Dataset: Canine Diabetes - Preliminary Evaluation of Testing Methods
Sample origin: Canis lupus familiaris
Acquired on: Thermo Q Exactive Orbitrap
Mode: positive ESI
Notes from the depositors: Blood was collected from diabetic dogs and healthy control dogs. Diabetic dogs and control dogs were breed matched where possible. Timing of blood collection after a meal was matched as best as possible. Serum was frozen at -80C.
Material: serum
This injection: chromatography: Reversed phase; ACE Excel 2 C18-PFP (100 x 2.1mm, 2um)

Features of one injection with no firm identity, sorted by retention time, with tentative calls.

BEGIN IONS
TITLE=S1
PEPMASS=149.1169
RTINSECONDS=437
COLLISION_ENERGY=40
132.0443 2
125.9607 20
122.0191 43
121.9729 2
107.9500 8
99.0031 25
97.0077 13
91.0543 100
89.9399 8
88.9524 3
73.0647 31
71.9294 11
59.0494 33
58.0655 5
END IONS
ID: Ion C7H17O3+, likely [M+H]+ of C7H16O3; structure open. Some main peaks are unassigned, so the spectrum may be mixed.

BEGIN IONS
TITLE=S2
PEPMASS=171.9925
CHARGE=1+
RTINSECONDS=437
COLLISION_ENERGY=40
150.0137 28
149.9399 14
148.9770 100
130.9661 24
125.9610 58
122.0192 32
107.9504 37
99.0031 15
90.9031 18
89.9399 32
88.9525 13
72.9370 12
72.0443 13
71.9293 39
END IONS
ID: Reads as inorganic or metal-containing ion. Estimated probability 0.80.

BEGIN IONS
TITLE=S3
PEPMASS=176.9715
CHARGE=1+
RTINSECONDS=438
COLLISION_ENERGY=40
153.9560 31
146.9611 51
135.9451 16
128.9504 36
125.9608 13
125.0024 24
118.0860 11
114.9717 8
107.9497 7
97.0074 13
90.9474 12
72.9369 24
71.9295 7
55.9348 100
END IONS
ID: Reads as inorganic or metal-containing ion. Estimated probability 0.80.

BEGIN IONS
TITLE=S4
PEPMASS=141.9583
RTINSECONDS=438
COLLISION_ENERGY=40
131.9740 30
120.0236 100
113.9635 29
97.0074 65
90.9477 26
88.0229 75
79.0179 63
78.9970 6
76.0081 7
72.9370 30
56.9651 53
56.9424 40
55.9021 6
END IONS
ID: Losses from the precursor: CO to 113.9635.

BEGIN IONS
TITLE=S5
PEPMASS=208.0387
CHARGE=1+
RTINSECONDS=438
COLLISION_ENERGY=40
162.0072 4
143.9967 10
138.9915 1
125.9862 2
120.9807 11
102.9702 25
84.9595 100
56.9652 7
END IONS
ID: Reads as inorganic or metal-containing ion. Estimated probability 0.80.

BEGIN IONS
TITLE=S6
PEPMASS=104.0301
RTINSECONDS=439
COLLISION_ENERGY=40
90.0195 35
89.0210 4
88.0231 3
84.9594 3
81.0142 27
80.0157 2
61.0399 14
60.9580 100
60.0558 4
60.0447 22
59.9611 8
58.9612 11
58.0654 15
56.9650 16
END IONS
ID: Unknown.

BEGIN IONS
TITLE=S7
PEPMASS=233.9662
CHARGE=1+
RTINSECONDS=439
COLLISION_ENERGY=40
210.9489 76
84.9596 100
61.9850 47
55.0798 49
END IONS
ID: Reads as inorganic or metal-containing ion. Estimated probability 0.65.

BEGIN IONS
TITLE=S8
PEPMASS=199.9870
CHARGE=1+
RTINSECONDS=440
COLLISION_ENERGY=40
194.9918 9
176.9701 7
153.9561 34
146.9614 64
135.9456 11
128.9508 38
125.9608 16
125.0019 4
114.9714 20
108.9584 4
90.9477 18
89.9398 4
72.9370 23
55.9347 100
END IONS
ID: Reads as inorganic or metal-containing ion. Estimated probability 0.80.

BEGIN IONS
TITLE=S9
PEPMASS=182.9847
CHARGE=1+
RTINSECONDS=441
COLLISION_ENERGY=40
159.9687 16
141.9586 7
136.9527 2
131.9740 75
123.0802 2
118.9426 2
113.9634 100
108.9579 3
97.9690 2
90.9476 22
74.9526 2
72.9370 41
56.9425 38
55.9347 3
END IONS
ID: Reads as inorganic or metal-containing ion. Estimated probability 0.80.

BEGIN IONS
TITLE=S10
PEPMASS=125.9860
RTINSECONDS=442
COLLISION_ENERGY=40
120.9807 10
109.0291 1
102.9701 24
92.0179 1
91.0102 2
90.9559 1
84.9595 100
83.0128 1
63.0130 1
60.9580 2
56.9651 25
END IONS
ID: Likely calcium adduct ion: CaC3H4NO2+. Estimated probability 0.65.

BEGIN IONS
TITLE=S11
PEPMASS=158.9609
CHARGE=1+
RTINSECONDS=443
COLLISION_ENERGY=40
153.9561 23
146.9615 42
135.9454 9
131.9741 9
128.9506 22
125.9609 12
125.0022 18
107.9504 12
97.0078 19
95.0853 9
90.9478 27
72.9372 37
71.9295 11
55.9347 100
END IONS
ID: Reads as inorganic or metal-containing ion. Estimated probability 0.80.

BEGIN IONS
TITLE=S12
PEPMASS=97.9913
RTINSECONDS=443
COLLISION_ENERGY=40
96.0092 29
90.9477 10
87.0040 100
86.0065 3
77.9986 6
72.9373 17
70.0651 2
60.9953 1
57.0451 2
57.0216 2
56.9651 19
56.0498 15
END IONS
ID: Reads as inorganic or metal-containing ion. This scan alone may not settle the call. Estimated probability 0.78. The spectrum may be mixed.

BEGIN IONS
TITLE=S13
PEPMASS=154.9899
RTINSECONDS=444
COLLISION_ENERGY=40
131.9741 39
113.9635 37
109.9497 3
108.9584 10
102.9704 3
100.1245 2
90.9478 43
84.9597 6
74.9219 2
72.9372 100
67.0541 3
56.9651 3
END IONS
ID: Reads as inorganic or metal-containing ion. Estimated probability 0.80.

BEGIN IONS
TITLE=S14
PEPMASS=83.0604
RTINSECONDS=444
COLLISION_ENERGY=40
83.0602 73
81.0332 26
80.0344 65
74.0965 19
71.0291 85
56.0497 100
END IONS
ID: Best ion formula, uncertain: C4H7N2+. This scan alone may not settle the call. Some main peaks are unassigned, so the spectrum may be mixed.

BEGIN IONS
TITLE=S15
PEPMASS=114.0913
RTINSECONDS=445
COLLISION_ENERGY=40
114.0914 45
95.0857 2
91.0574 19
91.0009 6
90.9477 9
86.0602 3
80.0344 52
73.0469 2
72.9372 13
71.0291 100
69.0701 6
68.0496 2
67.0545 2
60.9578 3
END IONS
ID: Best ion formula, uncertain: C6H12NO+. Some main peaks are unassigned, so the spectrum may be mixed. The spectrum may be mixed.
